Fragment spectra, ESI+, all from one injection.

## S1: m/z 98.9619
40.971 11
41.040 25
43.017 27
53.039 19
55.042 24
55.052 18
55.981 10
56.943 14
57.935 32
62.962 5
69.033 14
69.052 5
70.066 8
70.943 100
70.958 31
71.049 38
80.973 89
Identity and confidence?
Not annotated.

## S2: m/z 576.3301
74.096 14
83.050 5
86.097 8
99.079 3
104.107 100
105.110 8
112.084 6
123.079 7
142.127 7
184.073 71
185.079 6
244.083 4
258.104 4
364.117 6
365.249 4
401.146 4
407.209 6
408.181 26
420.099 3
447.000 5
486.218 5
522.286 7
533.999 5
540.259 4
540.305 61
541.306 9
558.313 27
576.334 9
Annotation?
A weak lead: LPC 20:4;O2, C28H50NO9P, [M+H]+. Estimated probability 0.66.
Fragment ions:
576.334 = C28H51NO9P+ (precursor)
558.313 = C28H49NO8P+ (loss of H2O)
540.305 = C28H47NO7P+ (loss of 2 H2O)
408.181 = C17H31NO8P+
364.117 = C14H23NO8P+
185.079 = C9H13O4+
184.073 = C5H15NO4P+
123.079 = C8H11O+
104.107 = C5H14NO+
86.097 = C5H12N+
74.096 = C4H12N+

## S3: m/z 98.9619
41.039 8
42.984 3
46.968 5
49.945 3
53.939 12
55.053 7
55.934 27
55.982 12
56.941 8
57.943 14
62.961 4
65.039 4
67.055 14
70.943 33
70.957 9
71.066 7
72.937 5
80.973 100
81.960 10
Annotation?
Likely inorganic or metal-containing ion. Estimated probability 0.80.

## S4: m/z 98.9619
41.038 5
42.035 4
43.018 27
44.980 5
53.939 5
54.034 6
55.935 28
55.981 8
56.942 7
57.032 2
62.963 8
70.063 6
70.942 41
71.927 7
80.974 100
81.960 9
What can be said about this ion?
Likely inorganic or metal-containing ion. Estimated probability 0.80.

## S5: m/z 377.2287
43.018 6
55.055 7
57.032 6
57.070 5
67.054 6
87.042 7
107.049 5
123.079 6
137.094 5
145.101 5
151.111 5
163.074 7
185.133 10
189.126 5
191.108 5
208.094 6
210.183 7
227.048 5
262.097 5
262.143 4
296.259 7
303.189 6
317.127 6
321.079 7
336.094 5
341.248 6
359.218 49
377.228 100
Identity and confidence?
Tentative composition C20H34NaO5+. Class: Fatty Acyls. Estimated probability 0.85.
Fragment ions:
377.228 = C20H34NaO5+ (precursor)
359.218 = C20H32NaO4+ (loss of H2O)
189.126 = C13H17O+
185.133 = C14H17+
163.074 = C10H11O2+
151.111 = C10H15O+
145.101 = C11H13+
137.094 = C7H14NaO+
107.049 = C7H7O+
67.054 = C5H7+
57.070 = C4H9+
55.055 = C4H7+
43.018 = C2H3O+
Ranked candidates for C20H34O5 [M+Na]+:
dinoprost, CCCCCC(O)C=CC1C(O)CC(O)C1CC=CCCCC(=O)O, p=19%
11-epi-8-F2t-IsoP, CCCCCC1C(O)CC(O)C1C=CC(O)CC=CCCCC(=O)O, p=3%
something else, p=78%

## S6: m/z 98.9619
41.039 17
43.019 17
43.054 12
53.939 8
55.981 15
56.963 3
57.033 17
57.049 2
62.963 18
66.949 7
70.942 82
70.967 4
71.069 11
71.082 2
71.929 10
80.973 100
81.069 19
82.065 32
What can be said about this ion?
Likely inorganic or metal-containing ion. Estimated probability 0.80.

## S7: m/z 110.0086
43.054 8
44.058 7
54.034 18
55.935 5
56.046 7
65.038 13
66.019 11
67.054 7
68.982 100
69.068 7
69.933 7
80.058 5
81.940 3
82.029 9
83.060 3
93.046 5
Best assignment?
Likely inorganic or metal-containing ion. Estimated probability 0.80.

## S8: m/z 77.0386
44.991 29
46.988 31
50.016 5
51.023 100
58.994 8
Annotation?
Tentative composition C6H5+. Estimated probability 0.81.
Fragment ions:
51.023 = C4H3+ (loss of C2H2)

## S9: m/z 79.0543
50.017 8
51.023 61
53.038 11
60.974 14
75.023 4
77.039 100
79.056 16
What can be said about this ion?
Tentative composition C6H7+.

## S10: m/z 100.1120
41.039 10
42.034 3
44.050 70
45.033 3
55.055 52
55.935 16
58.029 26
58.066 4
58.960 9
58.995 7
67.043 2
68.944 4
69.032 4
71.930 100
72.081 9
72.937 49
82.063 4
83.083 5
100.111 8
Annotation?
Likely formula C6H13N ([M+H]+, ion C6H14N+). Much of the strong signal is not assigned to this ion.

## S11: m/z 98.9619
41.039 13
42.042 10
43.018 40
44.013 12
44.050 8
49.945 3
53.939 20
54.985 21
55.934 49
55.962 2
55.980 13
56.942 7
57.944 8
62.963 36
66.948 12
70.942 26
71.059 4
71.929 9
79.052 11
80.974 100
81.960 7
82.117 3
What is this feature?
Likely inorganic or metal-containing ion. Estimated probability 0.80.

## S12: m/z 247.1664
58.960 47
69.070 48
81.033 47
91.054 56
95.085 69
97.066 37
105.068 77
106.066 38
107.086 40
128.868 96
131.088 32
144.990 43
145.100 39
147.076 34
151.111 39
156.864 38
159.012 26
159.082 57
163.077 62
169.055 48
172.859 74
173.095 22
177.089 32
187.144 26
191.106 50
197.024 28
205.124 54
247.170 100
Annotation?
Fragments with one fitting formula: 147.076 C5H11N2O3+, 107.086 C8H11+, 97.066 C6H9O+, 95.085 C7H11+, 69.070 C5H9+.

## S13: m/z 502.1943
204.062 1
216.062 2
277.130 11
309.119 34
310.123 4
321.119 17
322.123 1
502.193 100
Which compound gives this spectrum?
Tentative composition C26H29N3NaO6+. Class: Tetrapyrroles and derivatives. Estimated probability 0.61.
Fragment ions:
502.193 = C26H29N3NaO6+ (precursor)
321.119 = C17H18N2NaO3+
309.119 = C16H18N2NaO3+
277.130 = C16H18N2NaO+
Ranked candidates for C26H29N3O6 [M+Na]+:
C=CC1=C(C)C(=Cc2[nH]c(Cc3[nH]c(C=O)c(C)c3CCC(=O)O)c(CCC(=O)O)c2C)NC1=O, p=21%
C=CC1=C(C)C(=O)NC1=Cc1[nH]c(Cc2[nH]c(C=O)c(C)c2CCC(=O)O)c(CCC(=O)O)c1C, p=17%
something else, p=62%

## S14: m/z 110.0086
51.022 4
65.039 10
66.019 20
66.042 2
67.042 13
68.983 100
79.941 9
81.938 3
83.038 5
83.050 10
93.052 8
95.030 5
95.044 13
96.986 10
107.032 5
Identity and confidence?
Mass differences fit CO2 to 66.019.

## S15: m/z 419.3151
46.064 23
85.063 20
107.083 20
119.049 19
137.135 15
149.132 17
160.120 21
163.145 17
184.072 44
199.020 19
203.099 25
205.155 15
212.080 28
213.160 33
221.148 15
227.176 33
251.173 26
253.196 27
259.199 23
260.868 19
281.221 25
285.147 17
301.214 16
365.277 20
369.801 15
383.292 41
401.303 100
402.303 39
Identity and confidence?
Mass differences fit H2O to 401.303, 2 H2O to 383.292. Fragments with one fitting formula: 149.132 C11H17+, 46.064 C2H8N+.

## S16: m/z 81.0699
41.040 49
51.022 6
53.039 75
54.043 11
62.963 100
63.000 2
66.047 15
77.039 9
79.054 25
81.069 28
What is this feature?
Tentative composition C6H9+. Estimated probability 0.73.
Fragment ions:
81.069 = C6H9+ (precursor)
53.039 = C4H5+ (loss of C2H4)
51.022 = C4H3+ (loss of C2H6)
41.040 = C3H5+ (loss of C3H4)

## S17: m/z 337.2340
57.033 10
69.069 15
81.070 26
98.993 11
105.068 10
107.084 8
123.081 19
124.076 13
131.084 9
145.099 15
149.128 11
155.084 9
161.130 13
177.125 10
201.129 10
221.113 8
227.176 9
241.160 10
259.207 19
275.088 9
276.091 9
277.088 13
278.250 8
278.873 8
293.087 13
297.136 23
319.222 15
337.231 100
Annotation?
Mass differences fit H2O to 319.222. Fragments with one fitting formula: 123.081 C8H11O+, 81.070 C6H9+, 69.069 C5H9+, 57.033 C3H5O+.

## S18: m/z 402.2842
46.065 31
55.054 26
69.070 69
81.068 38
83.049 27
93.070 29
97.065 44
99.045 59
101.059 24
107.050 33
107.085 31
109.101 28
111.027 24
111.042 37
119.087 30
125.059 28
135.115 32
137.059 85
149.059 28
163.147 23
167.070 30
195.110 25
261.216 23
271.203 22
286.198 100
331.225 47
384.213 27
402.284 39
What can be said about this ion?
Tentative composition C21H40NO6+. Estimated probability 0.79.
Fragment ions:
402.284 = C21H40NO6+ (precursor)
331.225 = C21H31O3+ (loss of H9NO3)
271.203 = C19H27O+
167.070 = C9H11O3+
163.147 = C12H19+
149.059 = C9H9O2+
137.059 = C8H9O2+
125.059 = C7H9O2+
109.101 = C8H13+
107.085 = C8H11+
107.050 = C7H7O+
101.059 = C5H9O2+
99.045 = C5H7O2+
97.065 = C6H9O+
93.070 = C7H9+
83.049 = C5H7O+
69.070 = C5H9+
55.054 = C4H7+
46.065 = C2H8N+

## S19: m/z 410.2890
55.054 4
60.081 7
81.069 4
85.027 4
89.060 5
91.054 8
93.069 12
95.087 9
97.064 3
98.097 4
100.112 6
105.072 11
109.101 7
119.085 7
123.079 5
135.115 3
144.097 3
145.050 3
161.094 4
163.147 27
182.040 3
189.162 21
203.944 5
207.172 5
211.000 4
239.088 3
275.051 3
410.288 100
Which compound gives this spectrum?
Tentative composition C23H40NO5+. Estimated probability 0.54.
Fragment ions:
410.288 = C23H40NO5+ (precursor)
163.147 = C12H19+
145.050 = C6H9O4+
123.079 = C8H11O+
119.085 = C9H11+
109.101 = C8H13+
100.112 = C6H14N+
98.097 = C6H12N+
97.064 = C6H9O+
93.069 = C7H9+
91.054 = C7H7+
85.027 = C4H5O2+
81.069 = C6H9+
60.081 = C3H10N+
55.054 = C4H7+

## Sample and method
Organism or sample type: Homo sapiens
Mass spectrometer: 6545 Q-TOF LC/MS
Data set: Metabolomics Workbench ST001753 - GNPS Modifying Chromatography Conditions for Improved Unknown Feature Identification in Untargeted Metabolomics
Tags: GNPS
